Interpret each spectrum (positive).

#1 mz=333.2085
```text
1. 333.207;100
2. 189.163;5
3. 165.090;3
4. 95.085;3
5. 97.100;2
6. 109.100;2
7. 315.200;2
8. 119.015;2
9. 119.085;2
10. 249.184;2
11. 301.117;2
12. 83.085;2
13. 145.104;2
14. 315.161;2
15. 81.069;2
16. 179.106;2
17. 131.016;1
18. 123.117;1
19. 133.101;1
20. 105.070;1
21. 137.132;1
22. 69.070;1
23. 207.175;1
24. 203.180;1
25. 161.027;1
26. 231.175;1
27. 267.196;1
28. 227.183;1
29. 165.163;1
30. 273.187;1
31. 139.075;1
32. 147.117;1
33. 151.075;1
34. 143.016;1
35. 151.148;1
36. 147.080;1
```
Precursor loses C2H4O2 to 273.187. Candidate ion formulas, none certain: C17H33O4S+ (score 0.84, explains 85%). The first would be C17H32O4S as [M+H]+. If C17H33O4S+: fragments: 189.163 C14H21+, 165.090 C10H13O2+, 119.015 C4H7O2S+, 109.100 C8H13+, 97.100 C7H13+, 95.085 C7H11+. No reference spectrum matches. Eluted at 314 s.

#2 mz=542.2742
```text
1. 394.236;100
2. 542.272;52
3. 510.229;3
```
Best ion formula, uncertain: C30H40NO8+. Eluted at 333 s.

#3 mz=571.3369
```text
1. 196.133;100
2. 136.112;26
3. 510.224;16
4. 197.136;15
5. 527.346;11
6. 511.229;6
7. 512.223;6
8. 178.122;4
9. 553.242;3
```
Precursor loses CO2 to 527.346. By mass alone: 136.112 C9H14N+. No formula scored well. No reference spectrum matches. Eluted at 360 s.

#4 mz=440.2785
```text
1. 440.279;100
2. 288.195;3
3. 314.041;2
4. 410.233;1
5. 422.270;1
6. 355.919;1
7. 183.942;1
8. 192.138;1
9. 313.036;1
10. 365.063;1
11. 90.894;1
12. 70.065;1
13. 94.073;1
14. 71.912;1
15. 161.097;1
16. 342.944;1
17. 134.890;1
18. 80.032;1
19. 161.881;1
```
Composition C27H38NO4+; not identified further. A better scan would help confirm this. Eluted at 369 s.

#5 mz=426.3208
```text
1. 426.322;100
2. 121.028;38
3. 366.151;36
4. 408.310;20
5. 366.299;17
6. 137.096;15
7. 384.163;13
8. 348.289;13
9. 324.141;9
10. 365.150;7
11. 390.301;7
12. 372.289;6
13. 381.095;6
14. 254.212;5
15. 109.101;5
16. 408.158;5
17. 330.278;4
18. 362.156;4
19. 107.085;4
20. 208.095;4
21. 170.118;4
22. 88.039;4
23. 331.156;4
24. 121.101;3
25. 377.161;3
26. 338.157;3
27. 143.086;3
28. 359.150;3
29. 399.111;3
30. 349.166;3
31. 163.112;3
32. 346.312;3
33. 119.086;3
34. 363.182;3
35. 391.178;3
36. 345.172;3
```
Precursor loses H2O to 408.310, 3 H2O to 372.289, C2H4O2 to 366.299. By mass alone: 137.096 C9H13O+, 109.101 C8H13+, 107.085 C8H11+, 88.039 C3H6NO2+. No formula scored well. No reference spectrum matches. Eluted at 414 s.

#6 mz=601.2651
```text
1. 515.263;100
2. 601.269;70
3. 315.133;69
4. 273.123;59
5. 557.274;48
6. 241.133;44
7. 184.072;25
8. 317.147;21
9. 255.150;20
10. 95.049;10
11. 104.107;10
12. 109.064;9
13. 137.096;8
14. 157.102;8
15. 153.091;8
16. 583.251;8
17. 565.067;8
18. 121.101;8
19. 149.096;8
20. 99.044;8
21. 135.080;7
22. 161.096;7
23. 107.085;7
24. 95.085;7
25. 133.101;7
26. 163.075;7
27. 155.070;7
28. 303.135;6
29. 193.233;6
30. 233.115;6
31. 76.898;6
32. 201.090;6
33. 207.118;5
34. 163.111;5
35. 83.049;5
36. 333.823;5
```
Precursor loses CO2 to 557.274, C3H2O3 to 515.263. By mass alone: 149.096 C10H13O+, 137.096 C9H13O+, 109.064 C7H9O+, 104.107 C5H14NO+, 95.049 C6H7O+. No formula scored well. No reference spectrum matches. Eluted at 438 s.

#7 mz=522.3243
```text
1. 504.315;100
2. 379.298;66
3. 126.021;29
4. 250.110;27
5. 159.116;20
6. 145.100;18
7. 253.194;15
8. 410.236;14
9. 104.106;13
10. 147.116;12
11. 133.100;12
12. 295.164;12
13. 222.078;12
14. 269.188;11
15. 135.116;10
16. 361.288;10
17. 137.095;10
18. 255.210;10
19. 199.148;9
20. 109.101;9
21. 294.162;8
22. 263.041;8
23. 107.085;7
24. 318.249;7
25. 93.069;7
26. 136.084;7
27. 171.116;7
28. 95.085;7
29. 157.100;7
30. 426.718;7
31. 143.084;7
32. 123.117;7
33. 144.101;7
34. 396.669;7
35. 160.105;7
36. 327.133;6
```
Assigned ions: 379.298 C27H39O+, 250.110 C10H20NO4S+, 159.116 C12H15+, 126.021 C2H8NO3S+. Likely formula C29H51NO7S ([M+H-2H2O]+, ion C29H48NO5S+). Class: Steroids and steroid derivatives. Eluted at 447 s.
Chance of each structure for C29H51NO7S [M+H-2H2O]+: CC(CCCC(C)C1CCC2C3C(O)CC4CC(O)CCC4(C)C3CC(O)C12C)C(=O)NCCS(=O)(=O)O, p=45%; none of these, p=55%

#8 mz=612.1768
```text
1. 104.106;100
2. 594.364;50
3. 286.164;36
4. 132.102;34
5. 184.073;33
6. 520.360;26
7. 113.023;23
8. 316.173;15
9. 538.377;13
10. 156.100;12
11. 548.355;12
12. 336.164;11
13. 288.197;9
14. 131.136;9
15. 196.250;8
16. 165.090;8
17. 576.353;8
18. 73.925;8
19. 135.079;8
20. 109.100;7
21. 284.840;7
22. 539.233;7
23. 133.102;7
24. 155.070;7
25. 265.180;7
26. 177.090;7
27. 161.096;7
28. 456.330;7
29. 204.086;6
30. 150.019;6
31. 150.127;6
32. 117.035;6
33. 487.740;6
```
By mass alone: 155.070 C8H11O3+, 150.127 C10H16N+, 132.102 C6H14NO2+, 113.023 C5H5O3+, 104.106 C5H14NO+. Often a marker: 104.106 (choline); isomers are possible. No formula scored well. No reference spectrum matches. Eluted at 448 s.

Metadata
Source given for the study: environmental samples
Mass spectrometer: LTQ Orbitrap Elite
Extract: PPL solid-phase extraction
Material: seawater dissolved organic matter
Setting: coastal pier, diel sampling
Method: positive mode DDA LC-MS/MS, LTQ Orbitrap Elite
Title: Scripps Diel Pier Study 2022 DOM Positive Mode
MassIVE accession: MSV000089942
